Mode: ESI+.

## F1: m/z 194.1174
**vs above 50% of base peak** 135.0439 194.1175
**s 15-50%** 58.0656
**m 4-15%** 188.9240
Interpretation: Tentatively (4-carboxyphenyl)methyl-trimethylazanium, C[N+](C)(C)Cc1ccc(C(=O)O)cc1 (C11H16NO2, [M]+). Confidence 0.58. tR 0.0 min.
Candidates for C11H16NO2 [M]+, with the chance of each: 0.58 (4-carboxyphenyl)methyl-trimethylazanium, C[N+](C)(C)Cc1ccc(C(=O)O)cc1 | 0.06 (3-carboxyphenyl)methyl-trimethylazanium, C[N+](C)(C)Cc1cccc(C(=O)O)c1 | 0.36 other

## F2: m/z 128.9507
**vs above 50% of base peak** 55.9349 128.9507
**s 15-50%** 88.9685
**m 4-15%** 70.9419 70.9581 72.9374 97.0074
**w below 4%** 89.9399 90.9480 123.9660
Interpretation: Reads as inorganic or metal-containing ion. Confidence 0.80. tR 0.1 min.

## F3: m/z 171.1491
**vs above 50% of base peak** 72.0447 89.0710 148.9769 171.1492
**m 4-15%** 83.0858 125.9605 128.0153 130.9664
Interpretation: Tentative composition C9H19N2O+. Confidence 0.86. tR 0.1 min.

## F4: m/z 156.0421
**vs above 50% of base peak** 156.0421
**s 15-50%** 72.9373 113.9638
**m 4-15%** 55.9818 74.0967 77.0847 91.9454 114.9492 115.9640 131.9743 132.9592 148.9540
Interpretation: Reads as inorganic or metal-containing ion. This scan alone may not settle the call. Confidence 0.78. tR 0.1 min.

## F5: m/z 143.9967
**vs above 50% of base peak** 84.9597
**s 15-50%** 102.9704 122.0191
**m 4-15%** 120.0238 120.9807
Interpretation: Reads as inorganic or metal-containing ion. This scan alone may not settle the call. Confidence 0.78. tR 0.1 min.

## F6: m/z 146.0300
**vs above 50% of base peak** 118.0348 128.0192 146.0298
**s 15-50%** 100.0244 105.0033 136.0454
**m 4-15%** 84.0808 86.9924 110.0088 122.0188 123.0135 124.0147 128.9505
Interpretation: Likely magnesium adduct ion: MgC3H8NO4+. Confidence 0.95. tR 0.2 min.

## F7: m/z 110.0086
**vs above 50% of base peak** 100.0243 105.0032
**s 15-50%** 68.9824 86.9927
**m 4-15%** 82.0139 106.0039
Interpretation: Likely magnesium adduct ion: MgC3H4NO2+. Confidence 0.96. tR 0.2 min.

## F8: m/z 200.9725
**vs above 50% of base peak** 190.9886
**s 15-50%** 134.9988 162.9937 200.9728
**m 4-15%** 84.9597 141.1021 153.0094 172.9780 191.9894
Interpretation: Likely calcium adduct ion: CaC8H3NO3+. Confidence 0.93. tR 0.2 min.

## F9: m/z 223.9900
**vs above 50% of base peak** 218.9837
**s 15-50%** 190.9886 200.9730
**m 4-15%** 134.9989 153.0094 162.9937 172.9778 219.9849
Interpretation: Reads as metal adduct ion. Confidence 0.58. tR 0.2 min.

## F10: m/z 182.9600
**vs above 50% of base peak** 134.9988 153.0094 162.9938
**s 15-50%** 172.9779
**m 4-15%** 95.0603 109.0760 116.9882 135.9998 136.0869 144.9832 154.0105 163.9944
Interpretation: Likely calcium adduct ion: CaC6H2NO2Na+. Confidence 0.59. tR 0.2 min.

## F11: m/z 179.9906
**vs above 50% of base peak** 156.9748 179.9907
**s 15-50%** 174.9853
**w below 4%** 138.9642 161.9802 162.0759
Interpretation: Reads as inorganic or metal-containing ion. Confidence 0.80. tR 0.2 min.

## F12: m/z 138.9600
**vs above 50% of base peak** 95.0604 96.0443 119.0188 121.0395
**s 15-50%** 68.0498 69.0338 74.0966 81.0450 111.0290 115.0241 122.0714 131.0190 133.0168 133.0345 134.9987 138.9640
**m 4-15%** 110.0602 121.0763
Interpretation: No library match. No formula scored well. tR 0.2 min.

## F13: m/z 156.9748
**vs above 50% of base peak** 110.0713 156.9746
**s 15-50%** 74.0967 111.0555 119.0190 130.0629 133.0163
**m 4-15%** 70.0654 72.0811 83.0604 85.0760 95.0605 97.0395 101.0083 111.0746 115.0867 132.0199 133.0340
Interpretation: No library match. No formula scored well. tR 0.2 min.

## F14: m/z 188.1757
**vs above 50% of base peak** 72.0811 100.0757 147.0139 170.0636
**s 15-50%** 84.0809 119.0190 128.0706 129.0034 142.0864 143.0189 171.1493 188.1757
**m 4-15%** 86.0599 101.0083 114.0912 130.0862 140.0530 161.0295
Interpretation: Likely N1-Acetylspermidine, CC(=O)NCCCNCCCCN (C9H21N3O, [M+H]+). Much of the strong signal is not assigned to this ion. tR 0.3 min.

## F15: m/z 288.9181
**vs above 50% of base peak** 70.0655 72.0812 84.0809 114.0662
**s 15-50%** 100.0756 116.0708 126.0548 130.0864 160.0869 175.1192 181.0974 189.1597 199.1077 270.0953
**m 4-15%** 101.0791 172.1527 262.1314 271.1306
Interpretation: Reads as inorganic or metal-containing ion. This scan alone may not settle the call. Confidence 0.73. tR 0.3 min.

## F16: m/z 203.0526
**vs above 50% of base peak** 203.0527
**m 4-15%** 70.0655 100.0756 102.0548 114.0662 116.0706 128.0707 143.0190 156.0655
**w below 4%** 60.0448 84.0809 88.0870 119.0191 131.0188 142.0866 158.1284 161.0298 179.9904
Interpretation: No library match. No formula scored well. Low-mass fragments fit 60.0448 C2H6NO+. tR 0.3 min.

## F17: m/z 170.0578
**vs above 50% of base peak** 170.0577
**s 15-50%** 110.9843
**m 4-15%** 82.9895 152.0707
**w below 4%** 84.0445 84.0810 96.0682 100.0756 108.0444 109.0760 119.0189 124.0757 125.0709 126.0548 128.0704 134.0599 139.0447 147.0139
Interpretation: Tentative composition C6H13KNO2+. This ion alone may not settle the call. Confidence 0.82. tR 0.3 min.

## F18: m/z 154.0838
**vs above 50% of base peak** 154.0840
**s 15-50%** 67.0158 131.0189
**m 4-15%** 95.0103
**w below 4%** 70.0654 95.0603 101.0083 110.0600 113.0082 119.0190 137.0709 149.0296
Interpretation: Likely formula C6H13NO2 ([M+Na]+, ion C6H13NNaO2+). Confidence 0.79. tR 0.3 min.
Candidates for C6H13NO2 [M+Na]+, with the chance of each: 0.21 Leucine, CC(C)CC(N)C(=O)O | 0.08 Alanine betaine, CC(C(=O)[O-])[N+](C)(C)C | 0.71 other

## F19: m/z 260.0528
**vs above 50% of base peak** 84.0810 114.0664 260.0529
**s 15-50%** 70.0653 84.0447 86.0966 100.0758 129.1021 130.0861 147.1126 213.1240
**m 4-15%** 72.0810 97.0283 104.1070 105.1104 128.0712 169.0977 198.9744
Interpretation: Tentative composition C6H15NO8P+. The call may need more than this one scan. Confidence 0.78. tR 0.3 min.
Candidates for C6H14NO8P [M+H]+, with the chance of each: 0.52 glycero-3-phosphoserine, NC(COP(=O)(O)OCC(O)CO)C(=O)O | 0.03 NC(COP(=O)(O)OC(CO)CO)C(=O)O | 0.45 other

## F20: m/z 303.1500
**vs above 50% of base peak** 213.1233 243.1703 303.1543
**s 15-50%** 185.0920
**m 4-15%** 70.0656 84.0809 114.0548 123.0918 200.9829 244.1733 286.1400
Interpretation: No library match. No formula scored well. Low-mass fragments fit 123.0918 C7H11N2+, 84.0809 C5H10N+, 70.0656 C4H8N+. tR 0.3 min.

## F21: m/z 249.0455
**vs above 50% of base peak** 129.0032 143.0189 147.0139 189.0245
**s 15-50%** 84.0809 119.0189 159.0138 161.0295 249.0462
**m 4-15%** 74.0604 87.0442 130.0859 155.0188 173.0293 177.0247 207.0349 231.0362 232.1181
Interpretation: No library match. No formula scored well. Neutral losses: C2H4O2 to 189.0245. tR 0.3 min.

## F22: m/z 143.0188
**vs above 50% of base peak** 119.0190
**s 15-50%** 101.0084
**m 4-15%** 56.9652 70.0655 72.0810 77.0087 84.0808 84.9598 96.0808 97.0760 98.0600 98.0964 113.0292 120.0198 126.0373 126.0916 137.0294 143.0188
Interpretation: Likely magnesium adduct ion: MgC4H7O4+. Confidence 0.52. tR 0.3 min.

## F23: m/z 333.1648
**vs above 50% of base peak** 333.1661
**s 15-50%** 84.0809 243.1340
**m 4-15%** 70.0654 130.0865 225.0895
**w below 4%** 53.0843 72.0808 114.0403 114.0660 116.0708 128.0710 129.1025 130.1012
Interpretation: Likely formula C14H24N2O7 ([M+H]+, ion C14H25N2O7+). Likely class: Carboxylic acids and derivatives. This scan alone may not settle the call. Confidence 0.83. tR 0.3 min.

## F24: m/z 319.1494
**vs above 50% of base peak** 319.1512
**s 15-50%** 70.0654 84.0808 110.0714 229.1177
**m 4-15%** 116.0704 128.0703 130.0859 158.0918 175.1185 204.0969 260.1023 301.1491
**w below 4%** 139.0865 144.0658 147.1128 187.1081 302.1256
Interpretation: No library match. No formula scored well. Neutral losses: C8H13NO5 to 116.0704. Low-mass fragments fit 110.0714 C5H8N3+, 84.0808 C5H10N+, 70.0654 C4H8N+. tR 0.3 min.

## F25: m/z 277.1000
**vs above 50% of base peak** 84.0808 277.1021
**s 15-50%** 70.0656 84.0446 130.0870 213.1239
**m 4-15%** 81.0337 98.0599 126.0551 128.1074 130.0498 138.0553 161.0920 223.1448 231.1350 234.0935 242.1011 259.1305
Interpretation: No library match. Candidate ion formulas, none certain: C14H17N2O2S+ (57% of fragment height). Low-mass fragments fit 84.0808 C5H10N+, 84.0446 C4H6NO+, 70.0656 C4H8N+. tR 0.3 min.

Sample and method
Organism: Mus musculus
Instrument: Q Exactive
Method: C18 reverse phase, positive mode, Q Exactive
Material: feces
Setting: normal light:dark cycle
Time: day -1
Social defeat: SHC
Latitude and longitude as deposited: 40.10 N, 107.25 W
Treatment: vehicle (borate-buffered saline)
Strain: C57BL/6N
Title: ONR Primary - Stool
MassIVE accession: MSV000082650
